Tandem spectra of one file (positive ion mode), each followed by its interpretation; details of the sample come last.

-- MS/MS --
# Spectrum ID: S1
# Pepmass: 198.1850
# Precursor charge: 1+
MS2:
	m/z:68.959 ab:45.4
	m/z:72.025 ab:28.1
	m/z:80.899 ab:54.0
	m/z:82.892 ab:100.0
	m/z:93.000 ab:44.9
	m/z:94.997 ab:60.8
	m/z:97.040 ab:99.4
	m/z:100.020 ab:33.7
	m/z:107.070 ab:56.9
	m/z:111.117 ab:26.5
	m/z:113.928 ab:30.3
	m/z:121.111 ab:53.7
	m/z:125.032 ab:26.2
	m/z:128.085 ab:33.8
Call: Unassigned. Retention 43.2 min. CE 35.

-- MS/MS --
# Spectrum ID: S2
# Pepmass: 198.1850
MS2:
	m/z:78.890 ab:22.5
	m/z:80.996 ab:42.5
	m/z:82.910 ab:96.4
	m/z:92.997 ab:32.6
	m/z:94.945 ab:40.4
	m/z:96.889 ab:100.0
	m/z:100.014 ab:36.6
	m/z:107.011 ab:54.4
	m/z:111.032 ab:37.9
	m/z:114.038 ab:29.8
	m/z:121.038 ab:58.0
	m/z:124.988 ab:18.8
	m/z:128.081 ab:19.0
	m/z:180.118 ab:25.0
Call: Best ion formula, uncertain: C12H24NO+. Much of the strong signal is not assigned to this ion. Retention 43.2 min. CE 35.

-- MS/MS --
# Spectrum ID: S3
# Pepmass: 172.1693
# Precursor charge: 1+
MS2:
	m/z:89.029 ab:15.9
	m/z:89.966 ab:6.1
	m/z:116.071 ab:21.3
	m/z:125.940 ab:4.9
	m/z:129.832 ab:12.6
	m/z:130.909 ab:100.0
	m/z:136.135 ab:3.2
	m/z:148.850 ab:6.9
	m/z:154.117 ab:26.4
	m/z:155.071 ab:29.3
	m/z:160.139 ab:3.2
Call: Best ion formula, uncertain: C10H22NO+. Much of the strong signal is not assigned to this ion. Retention 43.5 min. CE 35.

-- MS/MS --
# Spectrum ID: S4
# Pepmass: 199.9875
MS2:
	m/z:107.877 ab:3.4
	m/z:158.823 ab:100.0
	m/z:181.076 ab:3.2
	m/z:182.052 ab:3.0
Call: Reads as inorganic or metal-containing ion. A better scan would help confirm this. The spectrum may be mixed. Retention 42.9 min. CE 35.

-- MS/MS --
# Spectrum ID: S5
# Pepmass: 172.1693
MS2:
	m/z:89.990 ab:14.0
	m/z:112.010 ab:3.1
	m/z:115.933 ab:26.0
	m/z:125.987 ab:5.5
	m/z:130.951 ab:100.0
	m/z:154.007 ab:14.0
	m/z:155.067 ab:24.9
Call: Best ion formula, uncertain: C10H22NO+. Much of the strong signal is not assigned to this ion. Retention 43.5 min. CE 35.

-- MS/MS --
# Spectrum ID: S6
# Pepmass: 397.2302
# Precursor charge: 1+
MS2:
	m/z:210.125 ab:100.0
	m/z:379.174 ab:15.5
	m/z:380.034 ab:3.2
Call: Unassigned. Retention 43.0 min. CE 35.

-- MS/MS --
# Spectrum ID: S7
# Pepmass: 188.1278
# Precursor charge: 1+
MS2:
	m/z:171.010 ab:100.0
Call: Best ion formula, uncertain: C9H18NO3+. Much of the strong signal is not assigned to this ion. Retention 43.0 min. CE 35.

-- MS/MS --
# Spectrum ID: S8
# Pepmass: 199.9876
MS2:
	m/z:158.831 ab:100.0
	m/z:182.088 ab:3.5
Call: Reads as inorganic or metal-containing ion. A better scan would help confirm this. Retention 43.3 min. CE 35.

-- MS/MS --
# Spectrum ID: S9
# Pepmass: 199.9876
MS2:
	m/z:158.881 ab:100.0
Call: Reads as inorganic or metal-containing ion. Retention 42.8 min. CE 35.

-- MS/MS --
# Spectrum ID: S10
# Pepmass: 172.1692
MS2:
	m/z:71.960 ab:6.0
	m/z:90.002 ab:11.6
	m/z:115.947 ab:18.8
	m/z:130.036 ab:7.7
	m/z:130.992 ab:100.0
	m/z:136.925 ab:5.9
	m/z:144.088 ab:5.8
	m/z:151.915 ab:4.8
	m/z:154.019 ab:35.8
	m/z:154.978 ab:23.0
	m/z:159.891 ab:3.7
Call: Best ion formula, uncertain: C10H22NO+. Much of the strong signal is not assigned to this ion. The spectrum may be mixed. Retention 43.1 min. CE 35.

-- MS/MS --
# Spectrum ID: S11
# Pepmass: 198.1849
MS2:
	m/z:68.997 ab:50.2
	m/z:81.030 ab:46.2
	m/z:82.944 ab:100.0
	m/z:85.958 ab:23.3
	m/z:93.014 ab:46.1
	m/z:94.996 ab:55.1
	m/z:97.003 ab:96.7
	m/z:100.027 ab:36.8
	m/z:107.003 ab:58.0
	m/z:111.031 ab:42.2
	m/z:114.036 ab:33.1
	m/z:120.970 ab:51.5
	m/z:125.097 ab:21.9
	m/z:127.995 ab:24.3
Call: Best ion formula, uncertain: C12H24NO+. Much of the strong signal is not assigned to this ion. Retention 43.6 min. CE 35.

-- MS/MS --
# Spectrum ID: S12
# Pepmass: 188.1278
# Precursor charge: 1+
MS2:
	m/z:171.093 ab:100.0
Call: Best ion formula, uncertain: C9H18NO3+. A better scan would help confirm this. Much of the strong signal is not assigned to this ion. Retention 43.0 min. CE 35.

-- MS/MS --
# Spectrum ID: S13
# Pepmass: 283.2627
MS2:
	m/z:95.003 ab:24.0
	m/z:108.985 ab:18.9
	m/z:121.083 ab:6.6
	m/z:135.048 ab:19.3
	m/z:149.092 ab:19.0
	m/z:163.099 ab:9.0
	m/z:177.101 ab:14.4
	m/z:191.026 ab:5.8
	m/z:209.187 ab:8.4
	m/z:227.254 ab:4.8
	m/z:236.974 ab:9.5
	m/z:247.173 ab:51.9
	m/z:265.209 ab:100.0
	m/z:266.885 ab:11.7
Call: Best ion formula, uncertain: C18H35O2+. Much of the strong signal is not assigned to this ion. Retention 43.5 min. CE 35.

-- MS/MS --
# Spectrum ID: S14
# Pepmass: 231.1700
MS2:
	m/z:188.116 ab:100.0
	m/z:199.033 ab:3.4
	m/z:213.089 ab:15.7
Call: Formula candidates: C11H23N2O3+ (36% of fragment height). Retention 43.1 min. CE 35.

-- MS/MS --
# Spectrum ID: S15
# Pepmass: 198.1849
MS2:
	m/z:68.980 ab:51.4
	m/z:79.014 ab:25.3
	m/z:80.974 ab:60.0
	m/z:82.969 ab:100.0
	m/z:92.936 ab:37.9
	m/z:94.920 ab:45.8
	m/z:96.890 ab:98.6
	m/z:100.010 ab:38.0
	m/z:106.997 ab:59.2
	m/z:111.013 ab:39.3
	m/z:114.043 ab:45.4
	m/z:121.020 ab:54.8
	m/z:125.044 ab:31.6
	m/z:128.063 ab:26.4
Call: Best ion formula, uncertain: C12H24NO+. Much of the strong signal is not assigned to this ion. Retention 43.7 min. CE 35.

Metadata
MS platform: LTQ-FT (Thermo Fisher Scientific)
Sample: blank or medium control
Dataset: LC-MS analysis of parsley
